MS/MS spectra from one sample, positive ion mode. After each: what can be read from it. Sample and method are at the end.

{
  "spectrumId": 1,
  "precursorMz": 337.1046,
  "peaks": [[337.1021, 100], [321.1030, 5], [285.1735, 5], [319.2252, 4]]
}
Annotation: Ion formula probably C18H18NaO5+. This ion alone may not settle the call. RT = 6.8 min

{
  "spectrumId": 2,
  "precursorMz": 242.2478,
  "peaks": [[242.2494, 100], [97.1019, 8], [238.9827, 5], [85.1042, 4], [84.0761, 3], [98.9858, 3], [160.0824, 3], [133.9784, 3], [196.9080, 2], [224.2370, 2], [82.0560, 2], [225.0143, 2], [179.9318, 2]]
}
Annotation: Ion C15H32NO+, likely [M+H]+ of C15H31NO; structure open. RT = 7.4 min

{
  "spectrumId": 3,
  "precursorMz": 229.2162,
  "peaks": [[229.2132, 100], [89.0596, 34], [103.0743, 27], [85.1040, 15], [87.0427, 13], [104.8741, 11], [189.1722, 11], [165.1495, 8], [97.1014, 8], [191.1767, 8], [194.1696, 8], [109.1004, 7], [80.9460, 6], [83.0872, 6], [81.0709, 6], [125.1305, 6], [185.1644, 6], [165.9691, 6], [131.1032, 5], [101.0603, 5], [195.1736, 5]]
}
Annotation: Fragments with one fitting formula: 97.1014 C7H13+, 89.0596 C4H9O2+. Often a marker: 89.0596 (polyethylene glycol unit); isomers are possible. RT = 6.8 min

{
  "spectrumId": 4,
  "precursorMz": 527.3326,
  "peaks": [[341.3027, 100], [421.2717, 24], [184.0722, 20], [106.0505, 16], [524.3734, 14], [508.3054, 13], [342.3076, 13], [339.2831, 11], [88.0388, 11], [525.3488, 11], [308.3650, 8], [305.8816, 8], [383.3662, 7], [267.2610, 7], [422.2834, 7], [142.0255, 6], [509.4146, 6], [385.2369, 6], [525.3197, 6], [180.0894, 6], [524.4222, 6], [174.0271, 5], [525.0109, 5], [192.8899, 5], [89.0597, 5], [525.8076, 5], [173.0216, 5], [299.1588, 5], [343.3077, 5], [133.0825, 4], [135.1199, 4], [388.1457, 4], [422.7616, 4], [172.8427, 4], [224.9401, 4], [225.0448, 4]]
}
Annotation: Fragments with one fitting formula: 106.0505 C3H8NO3+, 88.0388 C3H6NO2+. RT = 6.8 min

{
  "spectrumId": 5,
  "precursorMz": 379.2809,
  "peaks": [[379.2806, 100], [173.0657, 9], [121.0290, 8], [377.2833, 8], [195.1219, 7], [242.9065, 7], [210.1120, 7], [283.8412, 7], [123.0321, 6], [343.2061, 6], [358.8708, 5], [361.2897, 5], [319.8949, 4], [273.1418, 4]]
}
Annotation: Composition C21H40NaO4+; not identified further. This ion alone may not settle the call. RT = 7.1 min

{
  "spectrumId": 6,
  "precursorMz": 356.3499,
  "peaks": [[338.3444, 100, "C22H44NO+ (H2O lost)"], [339.3471, 27], [321.3189, 25], [83.0844, 15, "C6H11+"], [114.0909, 13, "C6H12NO+"], [332.3091, 13], [125.1363, 12], [315.3095, 12], [177.1580, 11], [331.3056, 11], [163.1492, 10, "C12H19+"], [77.0021, 9], [184.1703, 9, "C11H22NO+"], [354.3210, 9], [96.9907, 9], [112.1053, 9], [304.3129, 8], [237.2249, 8], [132.0857, 7], [228.9969, 7], [275.2361, 7], [297.0377, 7], [330.2968, 7], [331.8901, 7], [339.2101, 7], [340.3554, 7], [135.1183, 7], [268.2560, 7], [339.1058, 7], [165.0945, 6], [220.0133, 6], [147.0837, 6], [149.0891, 5], [210.8634, 5], [212.2025, 5, "C13H26NO+"], [344.2012, 5]]
}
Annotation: Ion C22H46NO2+, likely [M+H]+ of C22H45NO2; structure open. A better scan would help confirm this. RT = 7.0 min

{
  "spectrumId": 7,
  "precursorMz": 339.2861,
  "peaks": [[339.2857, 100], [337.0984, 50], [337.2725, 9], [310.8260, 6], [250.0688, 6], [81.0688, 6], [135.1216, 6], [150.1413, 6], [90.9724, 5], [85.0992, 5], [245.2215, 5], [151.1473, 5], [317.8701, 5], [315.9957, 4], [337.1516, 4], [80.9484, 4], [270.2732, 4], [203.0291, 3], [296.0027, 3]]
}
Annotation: Composition C19H40NaO3+; not identified further. This ion alone may not settle the call. RT = 7.4 min

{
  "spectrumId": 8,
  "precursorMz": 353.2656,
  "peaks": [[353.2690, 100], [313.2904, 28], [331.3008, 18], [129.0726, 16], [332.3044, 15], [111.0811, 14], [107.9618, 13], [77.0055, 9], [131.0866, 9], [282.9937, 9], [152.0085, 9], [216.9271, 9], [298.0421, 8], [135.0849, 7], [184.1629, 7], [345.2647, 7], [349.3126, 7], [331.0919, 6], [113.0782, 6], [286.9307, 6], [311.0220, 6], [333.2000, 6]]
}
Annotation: Composition C19H38NaO4+; not identified further. This ion alone may not settle the call. RT = 7.0 min

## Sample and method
Organism or sample type: Homo sapiens
Instrument: impact
Study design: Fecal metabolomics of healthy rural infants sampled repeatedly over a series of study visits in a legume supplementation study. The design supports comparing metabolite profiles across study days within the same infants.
Time: day 0
Clinical group: healthy
Method: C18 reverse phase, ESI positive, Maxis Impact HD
Material: feces
Extract: ethanol-water (9:1)
Project: Malawi Legume Study
Repository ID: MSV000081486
